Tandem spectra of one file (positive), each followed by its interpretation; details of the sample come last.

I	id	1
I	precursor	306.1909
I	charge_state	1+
{"mz": 146.081, "int": 999} <C6H12NO3+ loss of C8H16O3>
{"mz": 246.170, "int": 234} <C12H24NO4+ loss of C2H4O2>
{"mz": 306.191, "int": 221} <precursor>
{"mz": 86.060, "int": 88} <C4H8NO+>
{"mz": 74.061, "int": 41} <C3H8NO+>
{"mz": 221.048, "int": 37}
{"mz": 221.073, "int": 28}
{"mz": 116.071, "int": 23}
{"mz": 232.852, "int": 19}
{"mz": 206.101, "int": 19}
{"mz": 134.038, "int": 16}
{"mz": 219.148, "int": 16}
C14H28NO6+; most likely C14H27NO6 as [M+H]+. No structure assigned. Observed at 82 s.

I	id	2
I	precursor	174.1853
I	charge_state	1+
{"mz": 174.185, "int": 999} <precursor>
{"mz": 118.123, "int": 139} <C6H16NO+ loss of C4H8>
{"mz": 100.112, "int": 73} <C6H14N+ loss of C4H10O>
{"mz": 132.081, "int": 66}
{"mz": 57.071, "int": 44} <C4H9+ loss of C6H15NO>
{"mz": 57.034, "int": 29} <C3H5O+ loss of C7H19N>
{"mz": 156.175, "int": 29} <C10H22N+ loss of H2O>
{"mz": 62.061, "int": 21} <C2H8NO+ loss of C8H16>
{"mz": 118.065, "int": 19}
{"mz": 159.104, "int": 18}
{"mz": 114.128, "int": 16} <C7H16N+ loss of C3H8O>
{"mz": 58.066, "int": 14} <C3H8N+ loss of C7H16O>
{"mz": 145.089, "int": 13}
{"mz": 72.081, "int": 13} <C4H10N+ loss of C6H14O>
{"mz": 88.022, "int": 10}
{"mz": 146.082, "int": 10}
{"mz": 144.081, "int": 9}
{"mz": 146.096, "int": 8}
{"mz": 158.096, "int": 7}
{"mz": 130.159, "int": 7} <C8H20N+ loss of C2H4O>
{"mz": 118.967, "int": 6}
{"mz": 84.002, "int": 5}
Likely 2-(dibutylamino)ethanol, CCCCN(CCO)CCCC (C10H23NO, [M+H]+). Class: Organonitrogen compounds. Observed at 88 s.
Candidates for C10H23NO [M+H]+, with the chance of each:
  2-(dibutylamino)ethanol, CCCCN(CCO)CCCC (0.80)
  not listed (0.20)

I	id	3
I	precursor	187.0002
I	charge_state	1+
{"mz": 98.985, "int": 999} <H4O4P+ loss of C3H4O3>
{"mz": 140.995, "int": 603} <C2H6O5P+ loss of CH2O2>
{"mz": 88.022, "int": 101}
{"mz": 55.935, "int": 89}
{"mz": 113.964, "int": 73}
{"mz": 131.974, "int": 54}
{"mz": 181.951, "int": 48}
{"mz": 90.948, "int": 47}
{"mz": 61.029, "int": 37}
{"mz": 123.946, "int": 33}
{"mz": 163.941, "int": 32}
{"mz": 72.938, "int": 32}
{"mz": 116.995, "int": 31}
{"mz": 146.961, "int": 31}
{"mz": 128.951, "int": 29}
{"mz": 153.956, "int": 28}
{"mz": 89.024, "int": 28}
{"mz": 105.935, "int": 24}
{"mz": 83.086, "int": 23}
{"mz": 166.985, "int": 22}
{"mz": 187.000, "int": 22} <precursor>
{"mz": 71.013, "int": 20}
Likely 3-phosphoglyceric acid, O=C(O)C(O)COP(=O)(O)O (C3H7O7P, [M+H]+). Class: Organooxygen compounds. Observed at 89 s.
Candidates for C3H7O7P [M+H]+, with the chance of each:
  3-phosphoglyceric acid, O=C(O)C(O)COP(=O)(O)O (0.74)
  2-phosphoglyceric acid, O=C(O)C(CO)OP(=O)(O)O (0.07)
  not listed (0.19)

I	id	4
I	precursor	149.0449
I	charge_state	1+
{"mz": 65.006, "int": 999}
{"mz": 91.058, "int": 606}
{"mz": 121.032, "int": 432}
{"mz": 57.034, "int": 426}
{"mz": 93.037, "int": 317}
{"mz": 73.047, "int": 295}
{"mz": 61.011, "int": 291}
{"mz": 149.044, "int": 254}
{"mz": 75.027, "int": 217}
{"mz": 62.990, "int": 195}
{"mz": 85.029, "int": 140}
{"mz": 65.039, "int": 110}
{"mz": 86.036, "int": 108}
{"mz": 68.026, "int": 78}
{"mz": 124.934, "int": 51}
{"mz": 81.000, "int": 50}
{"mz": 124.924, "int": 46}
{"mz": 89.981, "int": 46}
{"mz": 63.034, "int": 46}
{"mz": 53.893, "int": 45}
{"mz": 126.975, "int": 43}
Neutral losses: CH2O2 + H2O to 85.029. Low-mass fragments fit 85.029 C4H5O2+. Observed at 92 s.

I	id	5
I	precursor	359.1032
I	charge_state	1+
{"mz": 261.127, "int": 999} <C11H21N2O3S+ loss of H3PO4>
{"mz": 88.022, "int": 246} <C3H6NS+>
{"mz": 132.048, "int": 175} <C5H10NOS+>
{"mz": 159.059, "int": 156} <C6H11N2OS+>
{"mz": 142.086, "int": 138} <C7H12NO2+>
{"mz": 184.097, "int": 109} <C9H14NO3+ loss of C2H10NO4PS>
{"mz": 99.055, "int": 99} <C4H7N2O+>
{"mz": 243.115, "int": 96}
{"mz": 72.045, "int": 92} <C3H6NO+>
{"mz": 261.095, "int": 53}
{"mz": 114.038, "int": 51} <C5H8NS+>
{"mz": 85.065, "int": 46} <C5H9O+>
{"mz": 130.086, "int": 45} <C6H12NO2+>
{"mz": 303.331, "int": 45}
{"mz": 124.076, "int": 41} <C7H10NO+>
{"mz": 175.054, "int": 39}
{"mz": 242.872, "int": 36}
{"mz": 284.777, "int": 36}
{"mz": 91.898, "int": 35}
{"mz": 91.058, "int": 34}
Likely Phosphopantetheine, CC(C)(COP(=O)(O)O)C(O)C(=O)NCCC(=O)NCCS (C11H23N2O7PS, [M+H]+). Class: Organic phosphoric acids and derivatives. Observed at 99 s.
Candidates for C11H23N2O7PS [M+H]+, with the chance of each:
  Phosphopantetheine, CC(C)(COP(=O)(O)O)C(O)C(=O)NCCC(=O)NCCS (0.80)
  not listed (0.20)

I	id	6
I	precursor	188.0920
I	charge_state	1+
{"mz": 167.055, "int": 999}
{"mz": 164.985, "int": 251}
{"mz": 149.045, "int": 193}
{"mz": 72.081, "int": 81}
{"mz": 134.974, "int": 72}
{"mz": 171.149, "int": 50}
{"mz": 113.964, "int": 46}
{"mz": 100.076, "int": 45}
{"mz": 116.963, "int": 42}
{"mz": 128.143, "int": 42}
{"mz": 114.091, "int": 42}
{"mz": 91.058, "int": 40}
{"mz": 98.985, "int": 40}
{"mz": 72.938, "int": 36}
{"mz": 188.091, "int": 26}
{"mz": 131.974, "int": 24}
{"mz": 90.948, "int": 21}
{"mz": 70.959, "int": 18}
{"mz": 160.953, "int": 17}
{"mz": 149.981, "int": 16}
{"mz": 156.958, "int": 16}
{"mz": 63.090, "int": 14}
Likely siloxane background ion. Observed at 108 s.

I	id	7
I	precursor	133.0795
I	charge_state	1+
{"mz": 88.022, "int": 999} <C3H6NS+ loss of C2H7N>
{"mz": 97.008, "int": 120}
{"mz": 56.081, "int": 44}
C5H13N2S+; most likely C5H12N2S as [M+H]+. No structure assigned. Observed at 119 s.
Candidates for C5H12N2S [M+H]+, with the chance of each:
  Tetramethylthiourea, CN(C)C(=S)N(C)C (0.07)
  N,N'-Diethylthiourea, CCNC(=S)NCC (0.06)
  not listed (0.87)

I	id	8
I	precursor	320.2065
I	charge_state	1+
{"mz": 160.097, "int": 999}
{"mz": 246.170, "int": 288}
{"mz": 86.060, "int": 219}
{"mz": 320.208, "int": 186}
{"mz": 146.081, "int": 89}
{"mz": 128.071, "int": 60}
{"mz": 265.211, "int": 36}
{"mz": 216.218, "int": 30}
Ranked ion formulas (unconfirmed): C15H30NO6+ 0.88. Assuming C15H30NO6+: assigned ions: 246.170 C12H24NO4+, 160.097 C7H14NO3+, 146.081 C6H12NO3+, 128.071 C6H10NO2+, 86.060 C4H8NO+. Observed at 121 s.

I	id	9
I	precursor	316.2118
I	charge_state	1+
{"mz": 102.092, "int": 999} <C5H12NO+>
{"mz": 123.117, "int": 238} <C9H15+ loss of C7H15NO5>
{"mz": 316.212, "int": 164} <precursor>
{"mz": 221.156, "int": 108}
{"mz": 62.061, "int": 70} <C2H8NO+>
{"mz": 81.070, "int": 69} <C6H9+>
{"mz": 128.107, "int": 46} <C7H14NO+ loss of C9H16O4>
{"mz": 84.081, "int": 38}
{"mz": 115.039, "int": 30}
{"mz": 82.878, "int": 29}
{"mz": 74.097, "int": 27}
{"mz": 54.935, "int": 25}
C16H30NO5+; most likely C16H29NO5 as [M+H]+. No structure assigned. Observed at 122 s.
Candidates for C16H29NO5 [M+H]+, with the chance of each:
  COC(=O)CCC(=O)OCCN1C(C)(C)CC(O)CC1(C)C (0.11)
  CC1(C)CC(OC(=O)CCCC(=O)O)CC(C)(C)N1CCO (in silico) (0.03)
  COC(=O)CCC(=O)OC1CC(C)(C)N(CCO)C(C)(C)C1 (in silico) (0.03)
  not listed (0.83)

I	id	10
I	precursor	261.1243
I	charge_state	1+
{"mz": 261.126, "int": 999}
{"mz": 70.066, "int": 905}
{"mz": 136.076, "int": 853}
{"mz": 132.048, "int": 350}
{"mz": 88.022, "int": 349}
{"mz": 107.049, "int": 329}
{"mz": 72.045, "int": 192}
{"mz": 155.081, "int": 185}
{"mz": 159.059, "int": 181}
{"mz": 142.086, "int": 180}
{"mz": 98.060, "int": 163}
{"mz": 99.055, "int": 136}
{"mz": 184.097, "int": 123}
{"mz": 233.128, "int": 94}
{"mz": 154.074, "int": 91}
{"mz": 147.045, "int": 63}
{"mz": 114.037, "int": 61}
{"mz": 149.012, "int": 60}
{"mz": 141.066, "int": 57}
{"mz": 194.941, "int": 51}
Low-mass fragments fit 155.081 C7H11N2O2+, 141.066 C6H9N2O2+, 136.076 C8H10NO+, 107.049 C7H7O+, 99.055 C4H7N2O+, 98.060 C5H8NO+, 72.045 C3H6NO+, 70.066 C4H8N+. Observed at 141 s.

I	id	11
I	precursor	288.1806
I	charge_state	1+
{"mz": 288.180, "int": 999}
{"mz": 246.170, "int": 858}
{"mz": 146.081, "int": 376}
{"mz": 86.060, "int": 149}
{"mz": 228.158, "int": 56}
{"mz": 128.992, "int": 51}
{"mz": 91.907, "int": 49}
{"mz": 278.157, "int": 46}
Neutral losses: C2H2O to 246.170. Low-mass fragments fit 86.060 C4H8NO+. Observed at 147 s.

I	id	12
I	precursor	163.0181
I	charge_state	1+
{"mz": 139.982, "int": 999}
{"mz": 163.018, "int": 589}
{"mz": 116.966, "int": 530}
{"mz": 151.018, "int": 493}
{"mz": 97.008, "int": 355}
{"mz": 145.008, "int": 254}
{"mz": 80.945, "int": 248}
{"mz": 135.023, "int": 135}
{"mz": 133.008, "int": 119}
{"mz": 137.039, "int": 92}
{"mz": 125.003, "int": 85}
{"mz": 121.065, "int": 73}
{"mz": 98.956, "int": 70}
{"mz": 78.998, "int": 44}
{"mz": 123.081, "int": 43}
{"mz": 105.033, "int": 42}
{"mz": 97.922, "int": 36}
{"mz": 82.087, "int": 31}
Neutral losses: H2O to 145.008, CO to 135.023, CH2O to 133.008. Observed at 163 s.

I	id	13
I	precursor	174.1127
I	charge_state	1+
{"mz": 86.097, "int": 999} <C5H12N+ loss of C3H4O3>
{"mz": 128.107, "int": 295} <C7H14NO+ loss of CH2O2>
{"mz": 132.081, "int": 248}
{"mz": 132.102, "int": 115} <C6H14NO2+ loss of C2H2O>
{"mz": 118.066, "int": 103}
{"mz": 57.034, "int": 83} <C3H5O+ loss of C5H11NO2>
{"mz": 159.104, "int": 74}
{"mz": 69.070, "int": 58} <C5H9+ loss of C3H7NO3>
{"mz": 145.089, "int": 49}
{"mz": 118.968, "int": 49}
{"mz": 146.082, "int": 43} <C6H12NO3+ loss of C2H4>
{"mz": 146.095, "int": 38}
{"mz": 144.081, "int": 36}
{"mz": 72.081, "int": 34}
{"mz": 88.022, "int": 27}
{"mz": 156.829, "int": 25}
Tentatively N-acetyl-l-leucine, CC(=O)NC(CC(C)C)C(=O)O or a related isomer (C8H15NO3, [M+H]+). Class: Carboxylic acids and derivatives. Observed at 178 s.
Candidates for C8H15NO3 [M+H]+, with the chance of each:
  N-acetyl-l-leucine, CC(=O)NC(CC(C)C)C(=O)O (0.56)
  N-Acetyl-allo-isoleucine, CCC(C)C(NC(C)=O)C(=O)O (0.06)
  not listed (0.38)

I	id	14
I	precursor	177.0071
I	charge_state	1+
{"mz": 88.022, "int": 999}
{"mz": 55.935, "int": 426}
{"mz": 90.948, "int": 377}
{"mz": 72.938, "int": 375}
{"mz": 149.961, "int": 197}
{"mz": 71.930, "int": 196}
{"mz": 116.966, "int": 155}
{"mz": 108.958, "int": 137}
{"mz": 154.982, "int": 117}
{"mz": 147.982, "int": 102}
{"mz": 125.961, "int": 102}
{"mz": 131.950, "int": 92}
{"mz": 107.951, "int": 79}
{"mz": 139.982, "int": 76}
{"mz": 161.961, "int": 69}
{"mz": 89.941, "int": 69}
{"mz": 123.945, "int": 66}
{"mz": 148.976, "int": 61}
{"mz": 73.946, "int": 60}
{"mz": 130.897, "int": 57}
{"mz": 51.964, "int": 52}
Likely inorganic or metal-containing ion. Observed at 199 s.

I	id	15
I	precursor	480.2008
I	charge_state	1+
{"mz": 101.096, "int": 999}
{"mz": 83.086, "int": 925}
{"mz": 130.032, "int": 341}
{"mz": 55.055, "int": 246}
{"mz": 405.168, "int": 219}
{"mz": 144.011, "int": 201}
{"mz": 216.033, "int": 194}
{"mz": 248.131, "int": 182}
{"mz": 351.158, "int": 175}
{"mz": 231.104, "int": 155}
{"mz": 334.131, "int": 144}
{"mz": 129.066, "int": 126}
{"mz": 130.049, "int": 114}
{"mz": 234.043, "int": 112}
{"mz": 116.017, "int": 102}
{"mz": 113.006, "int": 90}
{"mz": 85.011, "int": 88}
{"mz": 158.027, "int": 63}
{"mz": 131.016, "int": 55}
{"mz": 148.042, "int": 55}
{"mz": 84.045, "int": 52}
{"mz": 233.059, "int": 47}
Neutral losses: C5H7NO3 to 351.158. Low-mass fragments fit 129.066 C5H9N2O2+, 101.096 C6H13O+, 84.045 C4H6NO+, 83.086 C6H11+. Observed at 207 s.

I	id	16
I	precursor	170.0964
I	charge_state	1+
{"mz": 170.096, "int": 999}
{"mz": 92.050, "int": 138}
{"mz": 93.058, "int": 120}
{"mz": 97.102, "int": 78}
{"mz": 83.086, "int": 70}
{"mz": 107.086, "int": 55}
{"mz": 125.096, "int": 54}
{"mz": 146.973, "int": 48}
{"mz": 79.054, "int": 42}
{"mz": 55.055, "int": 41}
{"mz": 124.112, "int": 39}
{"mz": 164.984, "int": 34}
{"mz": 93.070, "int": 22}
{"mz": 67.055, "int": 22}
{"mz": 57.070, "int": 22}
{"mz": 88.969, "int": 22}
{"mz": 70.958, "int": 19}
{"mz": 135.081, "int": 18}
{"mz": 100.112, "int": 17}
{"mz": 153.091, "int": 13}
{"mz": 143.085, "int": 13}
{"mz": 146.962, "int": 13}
Composition C12H12N+; not identified further. Observed at 214 s.

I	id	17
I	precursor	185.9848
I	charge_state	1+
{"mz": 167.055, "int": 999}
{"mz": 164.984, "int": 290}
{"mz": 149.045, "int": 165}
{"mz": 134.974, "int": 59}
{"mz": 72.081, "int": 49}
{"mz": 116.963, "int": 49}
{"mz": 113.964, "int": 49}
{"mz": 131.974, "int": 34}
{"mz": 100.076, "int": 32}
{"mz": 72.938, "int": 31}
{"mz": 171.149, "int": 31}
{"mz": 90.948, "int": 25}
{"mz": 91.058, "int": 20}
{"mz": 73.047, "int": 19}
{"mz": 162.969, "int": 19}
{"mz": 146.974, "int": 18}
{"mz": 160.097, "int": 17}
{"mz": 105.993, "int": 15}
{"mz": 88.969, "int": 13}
Likely inorganic or metal-containing ion. Observed at 216 s.

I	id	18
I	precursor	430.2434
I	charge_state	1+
{"mz": 216.123, "int": 999} <C10H18NO4+>
{"mz": 159.065, "int": 346} <C7H11O4+>
{"mz": 123.117, "int": 290} <C9H15+>
{"mz": 115.039, "int": 170} <C5H7O3+>
{"mz": 81.070, "int": 122} <C6H9+>
{"mz": 430.239, "int": 96}
{"mz": 102.091, "int": 94} <C5H12NO+>
{"mz": 178.073, "int": 87}
{"mz": 84.081, "int": 85} <C5H10N+>
{"mz": 99.044, "int": 81} <C5H7O2+>
{"mz": 84.045, "int": 60} <C4H6NO+>
Tentatively COC(=O)CCC(=O)OCCN1C(C)(C)CC(OC(=O)CCC(=O)OC)CC1(C)C (C21H35NO8, [M+H]+). Class: Carboxylic acids and derivatives. Observed at 220 s.
Candidates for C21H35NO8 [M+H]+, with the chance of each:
  COC(=O)CCC(=O)OCCN1C(C)(C)CC(OC(=O)CCC(=O)OC)CC1(C)C (0.66)
  not listed (0.34)

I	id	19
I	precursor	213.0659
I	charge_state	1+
{"mz": 185.071, "int": 999} <C11H9N2O+ loss of CO>
{"mz": 213.066, "int": 782} <precursor>
{"mz": 88.076, "int": 178}
{"mz": 151.045, "int": 95}
{"mz": 133.034, "int": 89}
{"mz": 174.985, "int": 61}
{"mz": 126.036, "int": 52}
{"mz": 60.058, "int": 50}
{"mz": 70.935, "int": 45}
{"mz": 168.170, "int": 43}
{"mz": 115.873, "int": 43}
C12H9N2O2+; most likely C12H8N2O2 as [M+H]+. No structure assigned. Observed at 241 s.

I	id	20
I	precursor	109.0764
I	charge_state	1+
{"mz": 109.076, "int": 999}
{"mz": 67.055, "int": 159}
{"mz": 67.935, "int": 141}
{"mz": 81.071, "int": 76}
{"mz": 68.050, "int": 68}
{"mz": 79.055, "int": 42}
Composition C6H9N2+; not identified further. Observed at 242 s.

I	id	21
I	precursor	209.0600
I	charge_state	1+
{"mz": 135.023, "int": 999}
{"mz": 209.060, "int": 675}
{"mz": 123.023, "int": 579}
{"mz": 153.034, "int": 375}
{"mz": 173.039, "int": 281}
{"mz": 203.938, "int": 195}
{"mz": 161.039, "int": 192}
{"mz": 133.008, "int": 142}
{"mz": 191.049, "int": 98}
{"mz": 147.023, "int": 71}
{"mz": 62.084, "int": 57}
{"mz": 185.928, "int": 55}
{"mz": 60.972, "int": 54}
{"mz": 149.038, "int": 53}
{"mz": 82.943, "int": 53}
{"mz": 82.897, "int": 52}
Neutral losses: 2 H2O to 173.039. Ranked ion formulas (unconfirmed): C14H9O2+ 0.94. Observed at 261 s.

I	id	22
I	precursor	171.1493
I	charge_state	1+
{"mz": 89.071, "int": 999} <C3H9N2O+ loss of C6H10>
{"mz": 72.045, "int": 876} <C3H6NO+ loss of C6H13N>
{"mz": 171.149, "int": 851} <precursor>
{"mz": 83.086, "int": 260} <C6H11+ loss of C3H8N2O>
{"mz": 55.055, "int": 111} <C4H7+ loss of C5H12N2O>
{"mz": 100.112, "int": 49} <C6H14N+ loss of C3H5NO>
{"mz": 142.146, "int": 45}
{"mz": 116.972, "int": 20}
{"mz": 99.081, "int": 18}
{"mz": 72.081, "int": 18}
{"mz": 113.108, "int": 16}
{"mz": 148.977, "int": 16}
{"mz": 103.074, "int": 13}
{"mz": 107.086, "int": 13}
{"mz": 120.078, "int": 12}
{"mz": 101.023, "int": 11}
{"mz": 68.058, "int": 11}
C9H19N2O+; most likely C9H18N2O as [M+H]+. No structure assigned. Observed at 264 s.
Candidates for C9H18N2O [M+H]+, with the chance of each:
  3-Cyclohexyl-1,1-dimethylurea, CN(C)C(=O)NC1CCCCC1 (0.28)
  not listed (0.72)

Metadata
Sample origin: Escherichia coli
Mass spectrometer: Q Exactive HF
Preparation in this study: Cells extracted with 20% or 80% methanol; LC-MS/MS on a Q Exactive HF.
This injection: extract: 80% methanol; genotype: cutA deletion
Dataset: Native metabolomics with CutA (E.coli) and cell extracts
Tags: Native metabolomics, CutA
